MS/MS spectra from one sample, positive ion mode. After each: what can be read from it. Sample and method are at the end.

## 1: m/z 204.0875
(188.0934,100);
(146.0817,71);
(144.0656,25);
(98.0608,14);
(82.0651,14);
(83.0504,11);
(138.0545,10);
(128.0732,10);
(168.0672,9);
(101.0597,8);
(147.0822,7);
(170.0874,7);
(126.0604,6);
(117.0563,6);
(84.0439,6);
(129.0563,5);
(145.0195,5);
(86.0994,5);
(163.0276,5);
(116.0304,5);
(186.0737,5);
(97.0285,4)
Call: Precursor loses C2H4O2 to 144.0656. Peaks explained: 146.0817 C6H12NO3+, 144.0656 C6H10NO3+, 98.0608 C5H8NO+, 82.0651 C5H8N+. The ion is C8H14NO5+. (p = 0.99). Eluted at 0.9 min.

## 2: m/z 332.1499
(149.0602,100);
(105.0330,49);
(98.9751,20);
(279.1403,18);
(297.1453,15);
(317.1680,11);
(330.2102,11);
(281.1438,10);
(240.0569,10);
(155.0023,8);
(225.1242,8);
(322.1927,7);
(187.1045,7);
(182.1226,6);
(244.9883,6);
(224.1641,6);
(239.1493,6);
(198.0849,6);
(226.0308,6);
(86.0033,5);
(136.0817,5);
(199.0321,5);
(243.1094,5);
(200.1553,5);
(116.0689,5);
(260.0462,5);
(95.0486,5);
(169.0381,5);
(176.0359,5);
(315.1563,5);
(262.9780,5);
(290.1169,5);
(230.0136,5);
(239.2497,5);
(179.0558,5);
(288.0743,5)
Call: Peaks explained: 176.0359 C9H6NO3+, 149.0602 C9H9O2+, 105.0330 C7H5O+, 95.0486 C6H7O+. Ion formula probably C18H22NO5+. (p = 0.83). Eluted at 0.9 min.

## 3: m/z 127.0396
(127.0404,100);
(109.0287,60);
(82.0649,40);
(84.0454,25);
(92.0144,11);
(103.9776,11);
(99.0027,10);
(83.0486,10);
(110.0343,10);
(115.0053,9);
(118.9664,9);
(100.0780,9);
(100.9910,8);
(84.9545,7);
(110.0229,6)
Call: Precursor loses H2O to 109.0287, CO2 to 83.0486. Assigned ions: 109.0287 C6H5O2+, 83.0486 C5H7O+. The ion is C6H7O3+. Eluted at 0.9 min.

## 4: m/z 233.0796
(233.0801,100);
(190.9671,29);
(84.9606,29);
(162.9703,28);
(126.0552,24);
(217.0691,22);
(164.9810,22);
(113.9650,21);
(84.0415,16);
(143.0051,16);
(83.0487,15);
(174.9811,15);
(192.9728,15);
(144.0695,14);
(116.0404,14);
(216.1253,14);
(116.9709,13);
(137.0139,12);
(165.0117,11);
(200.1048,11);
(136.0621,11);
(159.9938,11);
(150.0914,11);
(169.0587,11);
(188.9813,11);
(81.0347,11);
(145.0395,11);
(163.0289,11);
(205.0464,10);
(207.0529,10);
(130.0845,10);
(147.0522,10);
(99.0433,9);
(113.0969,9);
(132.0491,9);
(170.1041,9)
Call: The ion is C11H14NaO4+. This ion alone may not settle the call. Some main peaks are unassigned, so the spectrum may be mixed. Eluted at 1.0 min.

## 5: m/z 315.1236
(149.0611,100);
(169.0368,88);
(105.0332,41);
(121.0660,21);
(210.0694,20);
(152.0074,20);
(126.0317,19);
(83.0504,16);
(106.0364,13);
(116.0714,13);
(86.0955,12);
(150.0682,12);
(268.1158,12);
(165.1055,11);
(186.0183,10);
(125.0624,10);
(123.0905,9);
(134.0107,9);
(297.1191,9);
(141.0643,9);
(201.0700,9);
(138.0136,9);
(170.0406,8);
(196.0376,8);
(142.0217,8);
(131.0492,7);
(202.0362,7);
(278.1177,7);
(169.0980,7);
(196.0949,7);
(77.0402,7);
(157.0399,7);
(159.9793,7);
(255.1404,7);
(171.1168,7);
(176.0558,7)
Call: Small ions: 171.1168 C13H15+, 121.0660 C8H9O+, 116.0714 C5H10NO2+, 83.0504 C5H7O+. No confident formula. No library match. Eluted at 0.8 min.

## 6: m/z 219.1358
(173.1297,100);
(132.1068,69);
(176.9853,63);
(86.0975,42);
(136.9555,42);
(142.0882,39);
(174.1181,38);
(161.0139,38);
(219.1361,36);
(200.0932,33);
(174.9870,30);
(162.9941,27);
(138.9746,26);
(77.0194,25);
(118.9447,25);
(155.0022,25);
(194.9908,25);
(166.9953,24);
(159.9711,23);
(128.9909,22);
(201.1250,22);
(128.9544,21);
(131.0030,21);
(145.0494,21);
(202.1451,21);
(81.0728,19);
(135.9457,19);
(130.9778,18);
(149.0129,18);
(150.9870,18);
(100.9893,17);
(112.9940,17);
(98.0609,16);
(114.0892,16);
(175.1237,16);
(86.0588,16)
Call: Precursor loses H2O to 201.1250, CH2O2 to 173.1297. The ion is C9H19N2O4+. A better scan would help confirm this. Some main peaks are unassigned, so the spectrum may be mixed. Eluted at 1.0 min.

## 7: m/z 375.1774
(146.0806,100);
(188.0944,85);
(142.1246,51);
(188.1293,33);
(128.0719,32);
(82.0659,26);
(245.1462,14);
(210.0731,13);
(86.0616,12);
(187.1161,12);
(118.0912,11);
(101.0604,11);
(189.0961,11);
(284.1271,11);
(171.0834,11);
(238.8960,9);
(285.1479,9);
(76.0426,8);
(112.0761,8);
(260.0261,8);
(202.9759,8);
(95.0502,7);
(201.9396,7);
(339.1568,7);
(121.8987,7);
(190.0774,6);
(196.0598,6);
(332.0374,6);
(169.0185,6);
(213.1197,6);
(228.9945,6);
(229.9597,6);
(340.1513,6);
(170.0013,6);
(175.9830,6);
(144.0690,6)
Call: Peaks explained: 188.1293 C9H18NO3+, 128.0719 C6H10NO2+, 112.0761 C6H10NO+, 101.0604 C5H9O2+, 95.0502 C6H7O+, 82.0659 C5H8N+. Ion formula probably C16H27N2O8+. Eluted at 0.8 min.

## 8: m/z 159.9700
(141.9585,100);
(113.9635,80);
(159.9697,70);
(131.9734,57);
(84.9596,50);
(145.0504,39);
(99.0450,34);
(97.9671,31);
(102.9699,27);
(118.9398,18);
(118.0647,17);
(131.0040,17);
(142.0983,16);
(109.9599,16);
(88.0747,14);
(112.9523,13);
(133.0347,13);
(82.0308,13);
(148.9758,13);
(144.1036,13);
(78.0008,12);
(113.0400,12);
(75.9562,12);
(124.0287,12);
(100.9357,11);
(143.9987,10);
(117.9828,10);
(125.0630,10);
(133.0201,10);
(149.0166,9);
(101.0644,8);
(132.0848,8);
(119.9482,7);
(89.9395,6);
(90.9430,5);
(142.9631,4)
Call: Precursor loses H2O to 141.9585, CH2O2 to 113.9635. Ion formula probably C4H2NO4S+. A better scan would help confirm this. Some main peaks are unassigned, so the spectrum may be mixed. Eluted at 0.9 min.

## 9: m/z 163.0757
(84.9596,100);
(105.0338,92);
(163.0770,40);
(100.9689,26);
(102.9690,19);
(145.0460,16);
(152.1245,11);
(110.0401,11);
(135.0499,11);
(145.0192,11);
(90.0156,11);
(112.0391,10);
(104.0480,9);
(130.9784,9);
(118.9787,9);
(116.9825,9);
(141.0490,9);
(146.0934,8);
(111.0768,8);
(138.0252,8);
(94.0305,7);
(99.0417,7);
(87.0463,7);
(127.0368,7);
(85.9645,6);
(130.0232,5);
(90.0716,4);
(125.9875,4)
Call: Likely formula C10H10O2 ([M+H]+, ion C10H11O2+). Some main peaks are unassigned, so the spectrum may be mixed. Eluted at 0.9 min.

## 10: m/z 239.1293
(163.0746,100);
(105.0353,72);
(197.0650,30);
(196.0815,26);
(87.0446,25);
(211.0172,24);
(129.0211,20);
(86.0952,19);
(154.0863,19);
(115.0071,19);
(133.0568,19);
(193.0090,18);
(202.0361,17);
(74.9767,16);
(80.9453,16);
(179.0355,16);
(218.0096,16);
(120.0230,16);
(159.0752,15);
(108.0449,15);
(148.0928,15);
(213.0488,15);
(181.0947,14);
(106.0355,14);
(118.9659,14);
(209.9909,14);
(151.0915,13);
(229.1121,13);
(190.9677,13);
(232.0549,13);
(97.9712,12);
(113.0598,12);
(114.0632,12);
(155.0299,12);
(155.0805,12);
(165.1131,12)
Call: Small ions: 87.0446 C4H7O2+. No confident formula. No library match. Eluted at 0.9 min.

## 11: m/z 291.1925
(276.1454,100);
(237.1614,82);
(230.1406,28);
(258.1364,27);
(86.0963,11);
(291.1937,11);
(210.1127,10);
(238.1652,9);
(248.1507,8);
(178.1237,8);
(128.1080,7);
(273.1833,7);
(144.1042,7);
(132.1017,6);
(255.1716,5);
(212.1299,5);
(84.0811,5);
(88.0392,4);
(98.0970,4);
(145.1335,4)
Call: Precursor loses 3 H2O to 237.1614. Likely formula C13H26N2O5 ([M+H]+, ion C13H27N2O5+). A better scan would help confirm this. (p = 0.90). Eluted at 1.0 min.

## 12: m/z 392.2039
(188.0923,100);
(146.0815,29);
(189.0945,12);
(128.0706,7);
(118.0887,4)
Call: Ion formula probably C16H30N3O8+. This ion alone may not settle the call. (p = 0.59). Eluted at 0.8 min.

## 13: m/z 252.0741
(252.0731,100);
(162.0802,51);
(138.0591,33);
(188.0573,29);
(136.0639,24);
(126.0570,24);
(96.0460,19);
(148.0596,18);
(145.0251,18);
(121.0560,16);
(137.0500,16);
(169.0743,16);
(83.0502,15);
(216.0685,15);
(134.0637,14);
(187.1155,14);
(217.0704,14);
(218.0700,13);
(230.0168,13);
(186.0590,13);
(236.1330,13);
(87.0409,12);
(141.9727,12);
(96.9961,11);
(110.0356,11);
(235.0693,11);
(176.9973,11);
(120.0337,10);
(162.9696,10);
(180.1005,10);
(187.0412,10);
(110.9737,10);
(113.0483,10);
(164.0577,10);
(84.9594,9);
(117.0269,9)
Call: Precursor loses CH2O2 + H2O to 188.0573. The ion is C9H10N5O4+. A better scan would help confirm this. Some main peaks are unassigned, so the spectrum may be mixed. Eluted at 0.8 min.

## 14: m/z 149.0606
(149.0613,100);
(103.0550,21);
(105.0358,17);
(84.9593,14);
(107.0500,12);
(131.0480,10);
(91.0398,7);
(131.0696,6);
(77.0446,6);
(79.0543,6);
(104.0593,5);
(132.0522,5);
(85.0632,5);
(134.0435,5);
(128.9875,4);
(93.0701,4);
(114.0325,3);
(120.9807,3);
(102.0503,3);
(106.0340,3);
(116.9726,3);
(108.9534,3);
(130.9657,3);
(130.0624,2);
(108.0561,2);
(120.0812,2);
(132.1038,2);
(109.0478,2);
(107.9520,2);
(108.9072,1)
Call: Precursor loses C2H2O to 107.0500, CH2O2 to 103.0550. Small ions: 107.0500 C7H7O+, 103.0550 C8H7+, 93.0701 C7H9+, 79.0543 C6H7+. No confident formula. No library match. Eluted at 1.0 min.

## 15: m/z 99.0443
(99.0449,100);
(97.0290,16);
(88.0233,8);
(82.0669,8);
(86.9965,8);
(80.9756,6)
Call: Likely formula C5H6O2 ([M+H]+, ion C5H7O2+). Eluted at 0.8 min.

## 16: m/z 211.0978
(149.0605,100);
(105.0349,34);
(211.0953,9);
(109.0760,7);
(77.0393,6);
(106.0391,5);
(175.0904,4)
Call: Peaks explained: 149.0605 C9H9O2+, 77.0393 C6H5+. Likely formula C11H14O4 ([M+H]+, ion C11H15O4+). Class: Benzene and substituted derivatives. (p = 0.83). Eluted at 1.0 min.
Chance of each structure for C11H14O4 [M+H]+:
  38% 2-(2-Hydroxyethoxy)ethyl benzoate, O=C(OCCOCCO)c1ccccc1
  18% 2-(methoxymethoxy)ethyl benzoate, COCOCCOC(=O)c1ccccc1
  44% something else

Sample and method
Species: Homo sapiens
MS platform: maXis
Preparation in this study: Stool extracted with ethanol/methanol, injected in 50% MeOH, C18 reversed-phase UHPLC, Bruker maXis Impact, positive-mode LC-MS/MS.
Sample: clinical group: rotavirus vaccine non-responder; recent antibiotic use: <6 months; material: stool; extract: ethanol extraction
Data set: CMI - UVA Fecal Metabolomics 10.11.2018
Tags: CMI, GNPS, Fecal, Metabolomics
Accession: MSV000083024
